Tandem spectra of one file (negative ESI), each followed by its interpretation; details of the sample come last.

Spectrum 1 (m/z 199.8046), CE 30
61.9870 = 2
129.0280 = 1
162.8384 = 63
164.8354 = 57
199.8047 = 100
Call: Reads as inorganic or metal-containing ion. A better scan would help confirm this. Estimated probability 0.78. Elutes at 0.5 min.

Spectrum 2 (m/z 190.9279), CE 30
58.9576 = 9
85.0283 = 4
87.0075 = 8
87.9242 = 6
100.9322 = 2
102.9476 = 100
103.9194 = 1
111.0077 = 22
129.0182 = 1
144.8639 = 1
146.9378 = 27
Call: Reads as inorganic or metal-containing ion. Estimated probability 0.80. Elutes at 0.5 min.

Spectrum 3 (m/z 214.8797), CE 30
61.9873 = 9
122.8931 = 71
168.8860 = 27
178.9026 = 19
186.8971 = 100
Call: Reads as inorganic or metal-containing ion. Estimated probability 0.80. Elutes at 0.5 min.

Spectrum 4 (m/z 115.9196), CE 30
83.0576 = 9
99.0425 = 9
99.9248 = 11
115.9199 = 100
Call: Reads as inorganic or metal-containing ion. A better scan would help confirm this. Estimated probability 0.78. Elutes at 0.5 min.

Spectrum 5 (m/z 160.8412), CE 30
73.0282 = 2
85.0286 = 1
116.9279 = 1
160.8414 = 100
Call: Reads as inorganic or metal-containing ion. A better scan would help confirm this. Estimated probability 0.78. Elutes at 0.5 min.

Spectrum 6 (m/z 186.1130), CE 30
57.9742 = 2
61.9870 = 6
71.9804 = 1
94.8713 = 1
97.0646 = 6 (C6H9O-)
99.9248 = 2
100.9322 = 2
107.9237 = 1
115.9195 = 9
123.0799 = 1
125.0962 = 80 (C8H13O-)
128.0344 = 2
139.8720 = 13
142.1228 = 3
146.1727 = 1
157.8827 = 5
169.0824 = 1
186.1130 = 100 (C9H16NO3- precursor)
Call: Tentatively 9-amino-9-oxononanoic acid, NC(=O)CCCCCCCC(=O)O (C9H17NO3, [M-H]-). Estimated probability 0.59. Elutes at 0.5 min.
Ranked candidates for C9H17NO3 [M-H]-: 9-amino-9-oxononanoic acid, NC(=O)CCCCCCCC(=O)O 0.59; 3-(2-amino-2-oxoethyl)-5-methylhexanoic acid, CC(C)CC(CC(N)=O)CC(=O)O 0.04; something else 0.37

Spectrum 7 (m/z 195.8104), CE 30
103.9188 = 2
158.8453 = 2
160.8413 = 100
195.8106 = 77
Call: Reads as inorganic or metal-containing ion. A better scan would help confirm this. Estimated probability 0.78. Elutes at 0.5 min.

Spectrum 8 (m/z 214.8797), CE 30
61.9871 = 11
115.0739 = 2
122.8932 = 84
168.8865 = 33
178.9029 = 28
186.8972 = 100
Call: Reads as inorganic or metal-containing ion. Estimated probability 0.80. Elutes at 0.6 min.

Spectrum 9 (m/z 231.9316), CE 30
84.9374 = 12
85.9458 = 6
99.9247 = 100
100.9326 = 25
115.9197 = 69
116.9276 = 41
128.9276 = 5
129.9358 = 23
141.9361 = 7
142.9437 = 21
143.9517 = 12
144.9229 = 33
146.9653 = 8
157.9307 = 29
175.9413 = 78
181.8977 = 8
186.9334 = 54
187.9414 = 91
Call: Reads as inorganic or metal-containing ion. Estimated probability 0.80. Elutes at 0.5 min.

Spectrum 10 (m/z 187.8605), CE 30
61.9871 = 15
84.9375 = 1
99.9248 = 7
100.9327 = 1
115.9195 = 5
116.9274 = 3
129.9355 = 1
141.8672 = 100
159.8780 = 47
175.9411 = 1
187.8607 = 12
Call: Reads as inorganic or metal-containing ion. Estimated probability 0.80. Elutes at 0.5 min.

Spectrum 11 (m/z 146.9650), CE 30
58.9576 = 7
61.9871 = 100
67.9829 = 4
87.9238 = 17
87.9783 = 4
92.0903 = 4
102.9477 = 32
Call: Reads as inorganic or metal-containing ion. A better scan would help confirm this. Estimated probability 0.78. Elutes at 0.6 min.

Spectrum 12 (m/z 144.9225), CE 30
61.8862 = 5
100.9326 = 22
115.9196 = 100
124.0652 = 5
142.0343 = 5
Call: Reads as inorganic or metal-containing ion. Estimated probability 0.65. Elutes at 0.6 min.

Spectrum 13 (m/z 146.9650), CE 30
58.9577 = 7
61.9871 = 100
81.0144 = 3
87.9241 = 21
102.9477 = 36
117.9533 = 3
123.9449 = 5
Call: Reads as inorganic or metal-containing ion. Estimated probability 0.80. Elutes at 0.5 min.

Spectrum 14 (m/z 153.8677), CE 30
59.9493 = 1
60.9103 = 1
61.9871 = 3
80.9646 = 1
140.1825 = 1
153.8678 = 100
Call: Reads as inorganic or metal-containing ion. Estimated probability 0.65. Elutes at 0.6 min.

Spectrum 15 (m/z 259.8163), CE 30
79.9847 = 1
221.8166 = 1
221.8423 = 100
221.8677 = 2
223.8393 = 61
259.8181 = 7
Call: Reads as inorganic or metal-containing ion. A better scan would help confirm this. Estimated probability 0.78. Elutes at 0.5 min.

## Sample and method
Sample origin: Arabidopsis thaliana
Instrument: Thermo Q Exactive HF hybrid Orbitrap
Sample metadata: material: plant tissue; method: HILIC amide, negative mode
Study: Arabidopsis Nit1 knockout metabolomics
Repository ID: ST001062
